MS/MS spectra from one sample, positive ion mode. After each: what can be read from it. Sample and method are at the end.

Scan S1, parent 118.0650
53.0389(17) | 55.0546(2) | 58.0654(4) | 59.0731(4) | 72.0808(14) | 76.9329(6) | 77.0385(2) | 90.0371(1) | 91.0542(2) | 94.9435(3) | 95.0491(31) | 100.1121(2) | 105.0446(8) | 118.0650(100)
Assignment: The ion is C8H8N+. RT 761 s.

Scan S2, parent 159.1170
55.0545(4) = C4H7+ | 85.0283(3) | 91.0543(7) = C7H7+ loss of C5H8 | 117.0698(68) = C9H9+ loss of C3H6 | 117.9592(10) | 128.9508(4) | 131.0854(18) = C10H11+ loss of C2H4 | 131.1179(22) | 135.9698(6) | 153.9561(3) | 159.1168(100) = C12H15+ precursor
Assignment: Tentative composition C12H15+. (p = 0.68). RT 765 s.

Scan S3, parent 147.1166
64.9275(6) | 79.0545(7) = C6H7+ loss of C5H8 | 81.0332(4) | 91.0542(56) = C7H7+ loss of C4H8 | 97.0076(4) | 105.0700(59) = C8H9+ loss of C3H6 | 117.0699(4) = C9H9+ loss of C2H6 | 119.0492(11) | 119.0856(58) = C9H11+ loss of C2H4 | 123.9644(38) | 124.0149(88) | 129.0697(9) | 142.0255(17) | 147.1168(100) = C11H15+ precursor
Assignment: The ion is C11H15+. This scan alone may not settle the call. (p = 0.98). RT 766 s.

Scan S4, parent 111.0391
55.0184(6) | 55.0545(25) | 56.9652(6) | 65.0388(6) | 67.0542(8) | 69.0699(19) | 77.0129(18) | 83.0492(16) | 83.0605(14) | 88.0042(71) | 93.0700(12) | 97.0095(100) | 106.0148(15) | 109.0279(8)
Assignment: No confident match or formula. RT 766 s.

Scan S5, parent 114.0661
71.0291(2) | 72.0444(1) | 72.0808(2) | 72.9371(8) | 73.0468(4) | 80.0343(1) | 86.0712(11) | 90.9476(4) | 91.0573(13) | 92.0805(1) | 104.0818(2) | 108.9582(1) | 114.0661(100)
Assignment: Tentative composition C4H8N3O+. The call may need more than this one scan. RT 767 s.

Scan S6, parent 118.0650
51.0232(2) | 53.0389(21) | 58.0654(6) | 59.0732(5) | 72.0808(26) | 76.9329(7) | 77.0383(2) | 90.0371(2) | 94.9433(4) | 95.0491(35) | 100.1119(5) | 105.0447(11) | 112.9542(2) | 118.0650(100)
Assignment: The ion is C8H8N+. RT 768 s.

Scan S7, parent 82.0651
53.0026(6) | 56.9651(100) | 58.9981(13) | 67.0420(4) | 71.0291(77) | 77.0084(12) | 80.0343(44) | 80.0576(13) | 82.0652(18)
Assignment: The ion is C5H8N+. This ion alone may not settle the call. Some main peaks are unassigned, so the spectrum may be mixed. RT 770 s.

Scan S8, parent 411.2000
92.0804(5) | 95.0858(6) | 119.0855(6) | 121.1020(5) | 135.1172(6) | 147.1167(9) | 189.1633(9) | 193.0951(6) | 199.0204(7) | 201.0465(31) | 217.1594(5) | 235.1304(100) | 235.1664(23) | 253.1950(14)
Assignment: By mass alone: 147.1167 C11H15+, 135.1172 C10H15+, 119.0855 C9H11+, 95.0858 C7H11+. RT 771 s.

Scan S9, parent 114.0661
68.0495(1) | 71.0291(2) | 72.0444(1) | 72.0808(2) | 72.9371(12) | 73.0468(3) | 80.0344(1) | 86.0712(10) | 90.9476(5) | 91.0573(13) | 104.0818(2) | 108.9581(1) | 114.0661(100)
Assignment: Tentative composition C4H8N3O+. The call may need more than this one scan. RT 774 s.

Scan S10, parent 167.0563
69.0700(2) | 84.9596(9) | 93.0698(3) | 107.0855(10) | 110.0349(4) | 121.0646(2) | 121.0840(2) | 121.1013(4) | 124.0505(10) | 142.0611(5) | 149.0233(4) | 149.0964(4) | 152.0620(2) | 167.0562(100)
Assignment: C6H7N4O2+; most likely C6H6N4O2 as [M+H]+. No structure assigned. RT 777 s.

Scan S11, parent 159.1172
55.0545(4) = C4H7+ | 55.9347(2) | 76.9330(2) | 81.0700(2) = C6H9+ loss of C6H6 | 91.0541(6) = C7H7+ loss of C5H8 | 105.0699(4) = C8H9+ loss of C4H6 | 117.0698(49) = C9H9+ loss of C3H6 | 117.9594(10) | 128.9510(2) | 131.0855(19) = C10H11+ loss of C2H4 | 131.1177(14) | 135.9703(4) | 144.0931(3) | 159.1167(100) = C12H15+ precursor
Assignment: Tentative composition C12H15+. (p = 0.68). RT 781 s.

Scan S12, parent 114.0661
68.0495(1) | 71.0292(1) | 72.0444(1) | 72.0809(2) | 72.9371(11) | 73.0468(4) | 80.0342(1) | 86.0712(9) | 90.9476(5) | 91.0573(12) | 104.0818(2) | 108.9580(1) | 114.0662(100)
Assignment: Tentative composition C4H8N3O+. The call may need more than this one scan. RT 781 s.

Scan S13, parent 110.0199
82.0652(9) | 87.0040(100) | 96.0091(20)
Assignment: Reads as magnesium adduct ion (MgC2H4N3O+). (p = 0.92). RT 781 s.

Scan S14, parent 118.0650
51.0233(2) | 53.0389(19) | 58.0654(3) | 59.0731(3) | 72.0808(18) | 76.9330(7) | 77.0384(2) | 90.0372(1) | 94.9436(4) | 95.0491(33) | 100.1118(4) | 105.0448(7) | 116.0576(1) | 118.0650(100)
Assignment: The ion is C8H8N+. RT 783 s.

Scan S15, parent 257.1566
67.0543(17) = C5H7+ | 69.0700(8) = C5H9+ | 81.0699(54) = C6H9+ | 83.0855(9) = C6H11+ | 95.0855(54) = C7H11+ | 105.0698(10) = C8H9+ | 119.0856(22) = C9H11+ | 121.1012(9) = C9H13+ | 123.0803(8) = C8H11O+ | 133.1012(11) = C10H13+ | 135.1168(20) = C10H15+ | 137.1325(100) = C10H17+ | 161.1324(47) = C12H17+ loss of C2H8O2S | 179.1430(14) = C12H19O+ loss of C2H6OS
Assignment: Tentative composition C14H25O2S+. (p = 0.70). RT 783 s.

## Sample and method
Sample origin: Homo sapiens
Material: urine
Treatment: smokers
Method: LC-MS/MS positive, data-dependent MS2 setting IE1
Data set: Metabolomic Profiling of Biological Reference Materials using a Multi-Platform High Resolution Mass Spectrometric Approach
Tags: Metabolomics, Biofluid
Accession: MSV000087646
